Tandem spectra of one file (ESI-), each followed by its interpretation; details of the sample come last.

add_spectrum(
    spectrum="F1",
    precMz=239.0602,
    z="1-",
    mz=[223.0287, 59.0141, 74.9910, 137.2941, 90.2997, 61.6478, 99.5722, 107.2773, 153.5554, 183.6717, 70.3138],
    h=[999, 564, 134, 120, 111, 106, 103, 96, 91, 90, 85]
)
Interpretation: Tentative composition C8H15O6S-. (p = 0.66). Retention time: 974 s. CE 40.
Peak assignments: 59.0141 C2H3O2-; 74.9910 C2H3OS-; 223.0287 C7H11O6S-

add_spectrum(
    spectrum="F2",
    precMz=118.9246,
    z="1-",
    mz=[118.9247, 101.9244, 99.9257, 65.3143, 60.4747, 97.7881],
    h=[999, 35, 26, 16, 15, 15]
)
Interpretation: Reads as inorganic or metal-containing ion. This scan alone may not settle the call. (p = 0.78). Retention time: 988 s. CE 40.

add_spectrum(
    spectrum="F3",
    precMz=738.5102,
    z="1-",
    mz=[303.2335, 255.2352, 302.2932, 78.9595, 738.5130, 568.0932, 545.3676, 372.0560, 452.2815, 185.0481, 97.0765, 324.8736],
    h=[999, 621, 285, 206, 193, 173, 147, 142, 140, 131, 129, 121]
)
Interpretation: Likely the lipid PE 36:4 (C41H74NO8P, [M-H]-). Retention time: 978 s. CE 40.

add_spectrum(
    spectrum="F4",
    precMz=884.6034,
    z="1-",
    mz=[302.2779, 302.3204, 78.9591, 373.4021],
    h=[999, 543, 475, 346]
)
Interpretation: Tentative composition C48H87NO11P-. This scan alone may not settle the call. Some main peaks are unassigned, so the spectrum may be mixed. Retention time: 973 s. CE 40.

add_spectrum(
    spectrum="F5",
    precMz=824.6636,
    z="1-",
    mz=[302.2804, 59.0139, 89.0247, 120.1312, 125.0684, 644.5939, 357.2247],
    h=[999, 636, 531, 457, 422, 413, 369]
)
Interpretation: Tentative composition C48H90NO9-. (p = 0.56). Retention time: 978 s. CE 40.
Peak assignments: 59.0139 C2H3O2-; 89.0247 C3H5O3-; 357.2247 C26H29O-; 644.5939 C46H76O-•

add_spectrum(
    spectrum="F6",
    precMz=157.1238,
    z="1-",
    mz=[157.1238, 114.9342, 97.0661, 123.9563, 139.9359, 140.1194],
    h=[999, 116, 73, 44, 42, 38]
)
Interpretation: Likely formula C9H18O2 ([M-H]-, ion C9H17O2-). Retention time: 970 s. CE 40.

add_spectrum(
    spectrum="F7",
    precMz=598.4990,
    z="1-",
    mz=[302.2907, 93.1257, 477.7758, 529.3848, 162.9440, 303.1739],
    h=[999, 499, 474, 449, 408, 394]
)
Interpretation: Tentative composition C36H69ClNO3-. Another ion of the same compound would help confirm this. Some main peaks are unassigned, so the spectrum may be mixed. Retention time: 986 s. CE 40.

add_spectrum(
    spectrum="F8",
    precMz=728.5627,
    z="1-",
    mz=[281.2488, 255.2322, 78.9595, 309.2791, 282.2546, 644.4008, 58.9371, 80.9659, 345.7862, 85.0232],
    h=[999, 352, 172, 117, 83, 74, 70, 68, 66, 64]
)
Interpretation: Likely formula C41H80NO7P ([M-H]-, ion C41H79NO7P-). This scan alone may not settle the call. (p = 0.92). Retention time: 980 s. CE 40.
Peak assignments: 78.9595 O3P-; 281.2488 C18H33O2-

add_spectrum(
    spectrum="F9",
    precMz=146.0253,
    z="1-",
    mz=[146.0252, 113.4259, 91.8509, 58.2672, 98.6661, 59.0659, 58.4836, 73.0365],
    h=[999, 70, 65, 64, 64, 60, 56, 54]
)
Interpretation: Tentative composition C8H4NO2-. This scan alone may not settle the call. Retention time: 976 s. CE 40.

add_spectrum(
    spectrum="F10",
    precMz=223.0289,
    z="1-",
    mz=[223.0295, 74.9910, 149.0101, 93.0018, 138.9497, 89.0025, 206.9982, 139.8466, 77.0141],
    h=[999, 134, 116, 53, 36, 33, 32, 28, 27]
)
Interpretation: Formula candidates: C7H11O6S-, score 0.81. If right, neutral C7H12O6S, [M-H]-. Assuming C7H11O6S-: main product ions: 206.9982 C6H7O6S-, 149.0101 C4H5O6-, 93.0018 C2H5O2S-, 74.9910 C2H3OS-. Retention time: 973 s. CE 40.

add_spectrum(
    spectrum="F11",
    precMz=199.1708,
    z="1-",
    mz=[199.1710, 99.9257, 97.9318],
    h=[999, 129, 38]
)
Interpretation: Ion formula C12H23O2-; adduct and structure open. Retention time: 985 s. CE 40.

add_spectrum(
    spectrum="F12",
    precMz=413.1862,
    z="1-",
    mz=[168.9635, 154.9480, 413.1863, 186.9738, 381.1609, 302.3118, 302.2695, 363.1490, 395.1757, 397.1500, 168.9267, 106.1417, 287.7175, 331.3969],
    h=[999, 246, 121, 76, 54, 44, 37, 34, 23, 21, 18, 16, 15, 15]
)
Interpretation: Formula candidates: C17H33O9S-, score 0.41. Retention time: 972 s. CE 40.

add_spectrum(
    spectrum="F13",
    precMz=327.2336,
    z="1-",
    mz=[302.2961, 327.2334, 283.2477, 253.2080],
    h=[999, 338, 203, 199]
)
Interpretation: Tentative composition C22H31O2-. This scan alone may not settle the call. Some main peaks are unassigned, so the spectrum may be mixed. Retention time: 978 s. CE 40.

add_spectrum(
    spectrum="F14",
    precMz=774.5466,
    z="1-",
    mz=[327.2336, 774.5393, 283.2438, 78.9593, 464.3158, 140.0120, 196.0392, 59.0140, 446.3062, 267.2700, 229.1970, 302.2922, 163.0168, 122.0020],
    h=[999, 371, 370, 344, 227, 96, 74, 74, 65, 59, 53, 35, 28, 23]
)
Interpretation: Tentatively the lipid PE O-40:7 (C45H78NO7P, [M-H]-). (p = 0.58). Retention time: 971 s. CE 40.
Peak assignments: 59.0140 C2H3O2-; 78.9593 O3P-; 140.0120 C2H7NO4P-; 196.0392 C5H11NO5P-; 229.1970 C17H25-; 267.2700 C18H35O-; 283.2438 C21H31-; 327.2336 C22H31O2-; 446.3062 C23H45NO5P-; 464.3158 C23H47NO6P-; 774.5393 C45H77NO7P- precursor

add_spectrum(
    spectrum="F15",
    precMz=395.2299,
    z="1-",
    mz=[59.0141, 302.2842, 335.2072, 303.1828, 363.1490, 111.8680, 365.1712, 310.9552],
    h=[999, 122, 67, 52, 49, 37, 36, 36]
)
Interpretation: Formula candidates: C18H35O9-, score 0.72. Assuming C18H35O9-: peaks explained: 303.1828 C15H27O6-, 59.0141 C2H3O2-. Retention time: 988 s. CE 40.

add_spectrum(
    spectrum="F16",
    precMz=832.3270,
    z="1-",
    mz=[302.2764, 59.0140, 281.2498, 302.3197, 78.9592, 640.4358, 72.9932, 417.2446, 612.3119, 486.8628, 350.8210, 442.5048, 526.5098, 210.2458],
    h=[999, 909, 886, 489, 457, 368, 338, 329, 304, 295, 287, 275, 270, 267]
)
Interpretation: Unknown. Retention time: 980 s. CE 40.

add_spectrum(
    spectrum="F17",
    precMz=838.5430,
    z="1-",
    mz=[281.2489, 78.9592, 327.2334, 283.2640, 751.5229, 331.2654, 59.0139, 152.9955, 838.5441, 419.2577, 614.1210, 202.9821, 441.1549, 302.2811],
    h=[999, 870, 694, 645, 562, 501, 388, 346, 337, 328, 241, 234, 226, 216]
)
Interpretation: [M-H]- of PE 44:10, C49H78NO8P. This scan alone may not settle the call. (p = 0.93). Retention time: 975 s. CE 40.
Peak assignments: 59.0139 C2H3O2-; 78.9592 O3P-; 152.9955 C3H6O5P-; 281.2489 C18H33O2-; 327.2334 C22H31O2-; 331.2654 C22H35O2-; 419.2577 C21H40O6P-; 751.5229 C49H69NO5-•; 838.5441 C49H77NO8P- precursor

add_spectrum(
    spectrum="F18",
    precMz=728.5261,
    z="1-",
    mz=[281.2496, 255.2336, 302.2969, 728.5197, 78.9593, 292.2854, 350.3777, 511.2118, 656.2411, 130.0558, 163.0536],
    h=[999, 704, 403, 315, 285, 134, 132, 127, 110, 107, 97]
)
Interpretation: Tentative composition C40H75NO8P-. (p = 0.72). Retention time: 971 s. CE 40.
Candidates for C40H76NO8P [M-H]-, with the chance of each: PE-NMe(18:2(9Z,12Z)/16:0), CCCCCC=CCC=CCCCCCCCC(=O)OCC(COP(=O)(O)OCCNC)OC(=O)CCCCCCCCCCCCCCC: 11%; PE-NMe(16:0/18:2(9Z,12Z)), CCCCCC=CCC=CCCCCCCCC(=O)OC(COC(=O)CCCCCCCCCCCCCCC)COP(=O)(O)OCCNC: 9%; not listed: 80%
Peak assignments: 78.9593 O3P-; 163.0536 C6H12O3P-; 255.2336 C16H31O2-; 281.2496 C18H33O2-; 728.5197 C40H75NO8P- precursor

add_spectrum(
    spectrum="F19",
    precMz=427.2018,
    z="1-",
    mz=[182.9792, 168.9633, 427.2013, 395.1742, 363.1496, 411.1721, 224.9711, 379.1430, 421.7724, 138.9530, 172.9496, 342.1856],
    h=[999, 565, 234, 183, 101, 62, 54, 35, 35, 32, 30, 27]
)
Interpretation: Formula candidates: C18H35O9S-, score 0.24. Retention time: 972 s. CE 40.

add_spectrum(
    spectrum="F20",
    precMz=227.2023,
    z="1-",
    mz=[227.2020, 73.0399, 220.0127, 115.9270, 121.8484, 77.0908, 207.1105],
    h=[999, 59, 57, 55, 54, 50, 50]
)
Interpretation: Likely formula C14H28O2 ([M-H]-, ion C14H27O2-). Retention time: 981 s. CE 40.

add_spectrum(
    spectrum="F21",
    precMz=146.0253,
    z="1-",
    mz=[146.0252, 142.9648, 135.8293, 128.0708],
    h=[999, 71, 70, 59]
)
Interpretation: Likely formula C8H5NO2 ([M-H]-, ion C8H4NO2-). Retention time: 988 s. CE 40.

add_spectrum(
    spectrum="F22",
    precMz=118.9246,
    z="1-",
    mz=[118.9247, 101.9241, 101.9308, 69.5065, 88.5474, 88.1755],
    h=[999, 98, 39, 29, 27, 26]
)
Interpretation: Reads as inorganic or metal-containing ion. This scan alone may not settle the call. (p = 0.78). Retention time: 977 s. CE 40.

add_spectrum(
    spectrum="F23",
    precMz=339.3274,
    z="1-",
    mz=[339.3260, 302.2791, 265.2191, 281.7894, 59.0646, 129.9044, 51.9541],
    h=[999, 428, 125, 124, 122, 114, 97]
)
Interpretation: Tentative composition C22H43O2-. Retention time: 985 s. CE 40.

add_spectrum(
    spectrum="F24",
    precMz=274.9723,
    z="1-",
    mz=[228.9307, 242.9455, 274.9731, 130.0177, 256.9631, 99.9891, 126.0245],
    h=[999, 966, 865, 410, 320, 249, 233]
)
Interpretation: Reads as inorganic or metal-containing ion. (p = 0.80). Retention time: 970 s. CE 40.

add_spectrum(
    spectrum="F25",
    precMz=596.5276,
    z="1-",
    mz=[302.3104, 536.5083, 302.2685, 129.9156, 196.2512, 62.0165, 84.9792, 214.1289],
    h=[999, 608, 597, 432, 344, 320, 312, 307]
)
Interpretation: Tentative composition C36H70NO5-. Some main peaks are unassigned, so the spectrum may be mixed. Retention time: 973 s. CE 40.

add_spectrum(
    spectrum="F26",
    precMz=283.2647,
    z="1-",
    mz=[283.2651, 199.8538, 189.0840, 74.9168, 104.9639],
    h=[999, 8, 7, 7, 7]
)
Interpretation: Tentative composition C18H35O2-. Possibly formed in the source. Retention time: 971 s. CE 40.

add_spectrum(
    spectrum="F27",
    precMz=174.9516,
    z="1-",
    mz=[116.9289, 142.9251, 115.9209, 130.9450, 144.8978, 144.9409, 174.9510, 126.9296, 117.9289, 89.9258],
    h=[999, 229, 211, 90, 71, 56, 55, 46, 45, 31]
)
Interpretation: Reads as inorganic or metal-containing ion. (p = 0.80). Retention time: 987 s. CE 40.

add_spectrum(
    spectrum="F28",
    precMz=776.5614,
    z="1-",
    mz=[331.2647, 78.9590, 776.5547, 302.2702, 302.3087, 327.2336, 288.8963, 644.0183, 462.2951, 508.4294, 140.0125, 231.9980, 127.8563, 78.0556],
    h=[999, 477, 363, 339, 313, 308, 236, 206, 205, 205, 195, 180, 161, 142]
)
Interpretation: Likely the lipid PE O-40:6 (C45H80NO7P, [M-H]-). (p = 0.73). Retention time: 985 s. CE 40.
Peak assignments: 78.0556 C2H8NO2-; 78.9590 O3P-; 140.0125 C2H7NO4P-; 302.2702 C17H36NO3-; 327.2336 C22H31O2-; 331.2647 C22H35O2-; 776.5547 C45H79NO7P- precursor

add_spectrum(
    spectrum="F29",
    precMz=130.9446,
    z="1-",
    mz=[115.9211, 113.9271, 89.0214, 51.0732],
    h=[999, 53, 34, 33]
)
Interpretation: Reads as inorganic or metal-containing ion. (p = 0.65). Retention time: 987 s. CE 40.

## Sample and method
Sample origin: Mus musculus
Instrument: Thermo Q Exactive HF hybrid Orbitrap
Material: anterior cingulate cortex
Genotype: Shank3b knockout
This injection: treatment: KO; chromatography: Reversed phase; Thermo Hypersil GOLD aQ (100 x 2.1mm,1.9um)
Data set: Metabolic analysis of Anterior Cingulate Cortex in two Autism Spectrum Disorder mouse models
